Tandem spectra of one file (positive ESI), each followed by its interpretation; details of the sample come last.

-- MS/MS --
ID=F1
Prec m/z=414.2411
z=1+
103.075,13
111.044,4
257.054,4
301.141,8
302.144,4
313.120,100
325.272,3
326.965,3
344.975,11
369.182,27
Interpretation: Neutral losses: C2H7N to 369.182. By mass alone: 103.075 C5H11O2+. Candidate ion formulas, none certain: C21H37NO5P+ 0.24. tR 9.5 min.

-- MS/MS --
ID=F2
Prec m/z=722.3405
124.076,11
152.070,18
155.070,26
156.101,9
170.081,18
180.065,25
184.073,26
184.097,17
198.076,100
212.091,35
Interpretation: By mass alone: 155.070 C8H11O3+, 124.076 C7H10NO+. Candidate ion formulas, none certain: C36H52NO14+ 0.27. tR 9.5 min.

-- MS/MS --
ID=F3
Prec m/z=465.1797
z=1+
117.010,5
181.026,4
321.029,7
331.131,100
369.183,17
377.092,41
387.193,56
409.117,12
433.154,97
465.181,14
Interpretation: Neutral losses: CH4O to 433.154, C4H8 to 409.117. Candidate ion formulas, none certain: C23H30ClN2O6+ 0.08. tR 9.6 min.

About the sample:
Organism: Homo sapiens
Acquired on: LTQ Orbitrap Velos
Extract: MPLEx chloroform/methanol, organic phase (lipids)
Time: 36 h
Treatment: mock infection
Method: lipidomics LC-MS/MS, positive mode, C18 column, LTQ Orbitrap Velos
Material: cultured lung cells, lipid extract
Strain: Calu-3
Study: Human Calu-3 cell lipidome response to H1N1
